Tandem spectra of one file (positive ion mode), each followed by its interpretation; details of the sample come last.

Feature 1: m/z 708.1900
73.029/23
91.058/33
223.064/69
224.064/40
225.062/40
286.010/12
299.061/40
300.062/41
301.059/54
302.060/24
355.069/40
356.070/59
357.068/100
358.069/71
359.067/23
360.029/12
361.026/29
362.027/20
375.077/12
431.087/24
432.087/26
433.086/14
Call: Low-mass fragments fit 73.029 C3H5O2+. Retention time: 1311 s.

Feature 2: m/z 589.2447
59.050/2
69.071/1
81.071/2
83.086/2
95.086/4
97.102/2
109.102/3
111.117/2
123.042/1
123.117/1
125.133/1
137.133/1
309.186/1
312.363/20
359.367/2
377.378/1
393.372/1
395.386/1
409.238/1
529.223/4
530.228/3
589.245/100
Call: Low-mass fragments fit 109.102 C8H13+, 95.086 C7H11+, 83.086 C6H11+. Retention time: 1312 s.

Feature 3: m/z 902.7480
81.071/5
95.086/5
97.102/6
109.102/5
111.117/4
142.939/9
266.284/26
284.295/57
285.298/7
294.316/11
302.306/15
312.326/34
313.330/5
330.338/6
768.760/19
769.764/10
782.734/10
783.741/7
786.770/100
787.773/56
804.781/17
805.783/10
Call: Low-mass fragments fit 97.102 C7H13+, 95.086 C7H11+. Retention time: 1314 s.

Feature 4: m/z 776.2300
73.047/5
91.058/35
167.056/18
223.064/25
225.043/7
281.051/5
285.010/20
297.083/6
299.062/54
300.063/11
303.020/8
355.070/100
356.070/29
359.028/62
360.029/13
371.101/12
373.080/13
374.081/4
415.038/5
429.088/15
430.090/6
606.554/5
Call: Reads as siloxane background ion. Retention time: 1316 s.

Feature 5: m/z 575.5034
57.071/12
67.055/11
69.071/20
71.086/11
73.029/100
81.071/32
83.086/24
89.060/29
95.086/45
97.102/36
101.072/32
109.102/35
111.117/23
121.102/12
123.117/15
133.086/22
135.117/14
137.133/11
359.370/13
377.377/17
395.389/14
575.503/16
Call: Ion formula probably C37H67O4+. Likely class: Glycerolipids. Retention time: 1317 s.

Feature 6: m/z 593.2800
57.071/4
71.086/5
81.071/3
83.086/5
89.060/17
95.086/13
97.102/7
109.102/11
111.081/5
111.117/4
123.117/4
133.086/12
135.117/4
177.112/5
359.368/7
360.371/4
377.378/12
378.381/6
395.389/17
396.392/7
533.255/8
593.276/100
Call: Low-mass fragments fit 109.102 C8H13+, 95.086 C7H11+, 89.060 C4H9O2+. Possible markers: 89.060 (polyethylene glycol unit). Retention time: 1319 s.

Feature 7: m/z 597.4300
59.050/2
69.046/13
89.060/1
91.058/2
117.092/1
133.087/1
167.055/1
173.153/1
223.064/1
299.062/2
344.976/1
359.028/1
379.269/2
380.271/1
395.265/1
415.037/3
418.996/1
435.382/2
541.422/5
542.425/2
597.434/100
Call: Precursor loses C6H10O5 to 435.382. Low-mass fragments fit 89.060 C4H9O2+, 69.046 C3H5N2+, 59.050 C3H7O+. Retention time: 1320 s.

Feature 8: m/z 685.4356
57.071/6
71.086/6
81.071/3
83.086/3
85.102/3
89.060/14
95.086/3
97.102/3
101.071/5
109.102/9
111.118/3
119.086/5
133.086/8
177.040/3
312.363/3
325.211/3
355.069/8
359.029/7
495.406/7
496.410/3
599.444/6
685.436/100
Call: Ion formula C42H63NaO4P+; adduct and structure open. Another ion of the same compound would help confirm this. Retention time: 1320 s.

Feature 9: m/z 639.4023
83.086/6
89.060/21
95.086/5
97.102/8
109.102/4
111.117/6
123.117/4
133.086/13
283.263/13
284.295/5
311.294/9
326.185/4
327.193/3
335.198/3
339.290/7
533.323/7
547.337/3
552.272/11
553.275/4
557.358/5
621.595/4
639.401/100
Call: Ion formula probably C35H60O8P+. Retention time: 1322 s.
Possible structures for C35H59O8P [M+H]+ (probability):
CCCCCCCCCCCCCCCCCC(COCCOCCOCCOP(=O)(O)O)Oc1cccc2ccccc12, p=38%
something else, p=62%

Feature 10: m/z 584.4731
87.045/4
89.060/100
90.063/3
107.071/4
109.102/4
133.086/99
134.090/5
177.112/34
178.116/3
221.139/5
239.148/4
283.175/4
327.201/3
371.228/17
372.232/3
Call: Ion C30H66NO9+, likely [M+NH4]+ of C30H62O9; structure open. Likely class: Organooxygen compounds. Retention time: 1325 s.
Possible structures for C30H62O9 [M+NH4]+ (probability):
CCCCCCCCCCCCCCOCCOCCOCCOCCOCCOCCOCCOCCO, p=58%
something else, p=42%

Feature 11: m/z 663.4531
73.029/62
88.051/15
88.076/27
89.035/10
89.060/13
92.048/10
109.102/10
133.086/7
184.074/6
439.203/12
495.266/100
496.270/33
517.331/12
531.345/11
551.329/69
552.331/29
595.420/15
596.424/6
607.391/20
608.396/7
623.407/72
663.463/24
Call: Precursor loses C4H8 to 607.391. Ion C42H64O4P+, likely [M+H]+ of C42H63O4P; structure open. Retention time: 1325 s.

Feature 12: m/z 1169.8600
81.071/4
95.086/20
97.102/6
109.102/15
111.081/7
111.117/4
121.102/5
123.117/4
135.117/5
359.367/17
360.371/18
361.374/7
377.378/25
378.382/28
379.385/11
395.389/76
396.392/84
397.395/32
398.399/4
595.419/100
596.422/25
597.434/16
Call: Low-mass fragments fit 109.102 C8H13+, 97.102 C7H13+, 95.086 C7H11+. Retention time: 1326 s.

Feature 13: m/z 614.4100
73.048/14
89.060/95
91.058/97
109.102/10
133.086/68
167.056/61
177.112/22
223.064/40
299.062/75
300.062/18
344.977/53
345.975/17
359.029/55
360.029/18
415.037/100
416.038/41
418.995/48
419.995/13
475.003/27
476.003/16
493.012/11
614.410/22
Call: Low-mass fragments fit 109.102 C8H13+, 89.060 C4H9O2+. Possible markers: 89.060 (polyethylene glycol unit). Retention time: 1326 s.

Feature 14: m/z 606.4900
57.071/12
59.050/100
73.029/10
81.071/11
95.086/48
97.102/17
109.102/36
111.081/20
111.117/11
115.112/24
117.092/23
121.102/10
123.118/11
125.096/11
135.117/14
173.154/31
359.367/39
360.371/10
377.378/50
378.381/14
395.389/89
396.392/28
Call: Low-mass fragments fit 109.102 C8H13+, 95.086 C7H11+, 59.050 C3H7O+. Candidate ion formulas, none certain: C40H64NO3+ 0.42. Retention time: 1327 s.

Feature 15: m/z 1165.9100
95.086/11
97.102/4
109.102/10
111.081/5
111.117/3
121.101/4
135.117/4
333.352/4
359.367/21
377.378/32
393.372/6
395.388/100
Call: Low-mass fragments fit 109.102 C8H13+, 95.086 C7H11+. Retention time: 1328 s.

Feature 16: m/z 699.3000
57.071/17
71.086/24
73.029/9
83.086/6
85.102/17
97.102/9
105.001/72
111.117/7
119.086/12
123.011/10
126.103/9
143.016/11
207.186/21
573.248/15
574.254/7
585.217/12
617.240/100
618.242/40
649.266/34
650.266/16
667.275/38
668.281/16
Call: Precursor loses CH4O to 667.275. Low-mass fragments fit 85.102 C6H13+, 71.086 C5H11+, 57.071 C4H9+. Retention time: 1330 s.

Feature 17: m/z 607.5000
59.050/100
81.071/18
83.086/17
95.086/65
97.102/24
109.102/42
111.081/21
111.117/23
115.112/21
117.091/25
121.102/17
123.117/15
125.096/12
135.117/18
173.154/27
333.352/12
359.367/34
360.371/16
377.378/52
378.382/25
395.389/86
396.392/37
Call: Low-mass fragments fit 109.102 C8H13+, 95.086 C7H11+, 59.050 C3H7O+. Retention time: 1330 s.

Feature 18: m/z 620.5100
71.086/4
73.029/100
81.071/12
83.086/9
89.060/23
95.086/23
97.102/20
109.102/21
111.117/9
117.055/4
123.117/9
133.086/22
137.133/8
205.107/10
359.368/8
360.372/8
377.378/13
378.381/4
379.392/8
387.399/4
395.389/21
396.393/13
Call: Low-mass fragments fit 95.086 C7H11+, 89.060 C4H9O2+, 73.029 C3H5O2+. Possible markers: 89.060 (polyethylene glycol unit). Retention time: 1332 s.

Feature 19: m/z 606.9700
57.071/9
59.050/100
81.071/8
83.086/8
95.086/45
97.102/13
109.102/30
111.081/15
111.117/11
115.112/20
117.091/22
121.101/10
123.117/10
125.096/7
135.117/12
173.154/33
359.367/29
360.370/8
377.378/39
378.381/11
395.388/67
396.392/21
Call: Low-mass fragments fit 109.102 C8H13+, 95.086 C7H11+, 59.050 C3H7O+. Retention time: 1332 s.

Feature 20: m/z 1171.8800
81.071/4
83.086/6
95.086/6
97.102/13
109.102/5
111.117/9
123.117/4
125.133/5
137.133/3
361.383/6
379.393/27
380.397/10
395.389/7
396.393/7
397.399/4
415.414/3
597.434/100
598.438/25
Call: Low-mass fragments fit 111.117 C8H15+, 97.102 C7H13+, 83.086 C6H11+. Retention time: 1335 s.

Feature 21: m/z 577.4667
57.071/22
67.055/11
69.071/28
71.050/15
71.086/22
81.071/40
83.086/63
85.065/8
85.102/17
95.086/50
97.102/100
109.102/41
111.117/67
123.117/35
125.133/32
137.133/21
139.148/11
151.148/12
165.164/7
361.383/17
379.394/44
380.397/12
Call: [M+H]+ of C32H64O8; a weak lead is CC(O)CCCCCCCCCCCCCCCCCCCCCC(O)CCOC1OC(CO)C(O)C(O)C1O or something close to it. Likely class: Fatty Acyls. This scan alone may not settle the call. Retention time: 1335 s.
Possible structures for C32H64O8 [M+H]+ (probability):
CC(O)CCCCCCCCCCCCCCCCCCCCCC(O)CCOC1OC(CO)C(O)C(O)C1O, p=69%
something else, p=31%

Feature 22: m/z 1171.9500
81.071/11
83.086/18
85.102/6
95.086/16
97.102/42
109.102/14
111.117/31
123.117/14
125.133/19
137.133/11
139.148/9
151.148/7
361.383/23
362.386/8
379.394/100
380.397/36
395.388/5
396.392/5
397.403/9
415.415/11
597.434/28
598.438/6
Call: Low-mass fragments fit 125.133 C9H17+, 111.117 C8H15+, 97.102 C7H13+. Retention time: 1338 s.

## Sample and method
Organism or sample type: Nostoc punctiforme
Acquired on: Q Exactive
Preparation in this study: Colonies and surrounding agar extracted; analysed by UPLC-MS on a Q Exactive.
Extract: colony and surrounding agar
Strain: ATCC 29133 (PCC 73102)
Genotype: pks2 knockout
Data set: Nostoc punctiforme ATCC 29133
Repository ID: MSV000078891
